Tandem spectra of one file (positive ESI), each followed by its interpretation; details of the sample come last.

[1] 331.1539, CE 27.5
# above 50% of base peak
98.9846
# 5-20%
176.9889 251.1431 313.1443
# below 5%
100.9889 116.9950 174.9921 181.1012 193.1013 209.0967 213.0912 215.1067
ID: Tentative composition C19H23O5+. The call may need more than this one scan. Some main peaks are unassigned, so the spectrum may be mixed.

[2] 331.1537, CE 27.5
# above 50% of base peak
98.9846 137.0596 [C8H9O2+ (C11H14O3 lost)] 151.0753 [C9H11O2+ (C10H12O3 lost)]
# 20-50%
91.0547 [C7H7+] 119.0494 [C8H7O+] 163.0755 [C10H11O2+ (C9H12O3 lost)] 189.0907 [C12H13O2+ (C7H10O3 lost)] 195.0800 [C14H11O+ (C5H12O4 lost)] 227.1064 [C15H15O2+ (C4H8O3 lost)] 255.1017 [C16H15O3+ (C3H8O2 lost)] 287.1276 [C17H19O4+ (C2H4O lost)] 313.1436 [C19H21O4+ (H2O lost)]
# 5-20%
123.0442 [C7H7O2+] 129.0698 [C10H9+] 137.0236 [C7H5O3+ (C12H18O2 lost)] 165.0697 [C13H9+ (C6H14O5 lost)] 167.0853 [C13H11+ (C6H12O5 lost)] 210.0666 211.0755 [C14H11O2+ (C5H12O3 lost)] 221.0598 221.0954 [C16H13O+ (C3H10O4 lost)] 223.0755 239.0701 253.0859 [C16H13O3+ (C3H10O2 lost)] 253.1221 [C17H17O2+ (C2H6O3 lost)] 267.0652 285.0758 285.1122 [C17H17O4+ (C2H6O lost)]
ID: Likely formula C19H22O5 ([M+H]+, ion C19H23O5+). (p = 0.85).

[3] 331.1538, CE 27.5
# above 50% of base peak
98.9846 313.1436 [C19H21O4+ (H2O lost)]
# 20-50%
213.0909 [C14H13O2+ (C5H10O3 lost)] 245.1171 [C15H17O3+ (C4H6O2 lost)] 277.1223 [C19H17O2+ (3 H2O lost)] 295.1330 [C19H19O3+ (2 H2O lost)] 331.1534 [precursor]
# 5-20%
176.9888 183.0807 [C13H11O+ (C6H12O4 lost)] 189.0909 [C12H13O2+ (C7H10O3 lost)] 195.0806 [C14H11O+ (C5H12O4 lost)] 203.0698 [C12H11O3+ (C7H12O2 lost)] 211.0758 [C14H11O2+ (C5H12O3 lost)] 217.0855 [C13H13O3+ (C6H10O2 lost)] 231.0986 249.1276 [C18H17O+ (CH6O4 lost)] 253.1222 [C17H17O2+ (C2H6O3 lost)] 267.1017 [C17H15O3+ (C2H8O2 lost)] 267.1380 [C18H19O2+ (CH2O2 + H2O lost)] 280.1088 283.1689 285.1850 301.1803 313.1793
# below 5%
174.9924 209.0957 [C15H13O+ (C4H10O4 lost)] 248.0830 251.1070 [C17H15O2+ (C2H8O3 lost)]
ID: Likely formula C19H22O5 ([M+H]+, ion C19H23O5+). (p = 0.92).
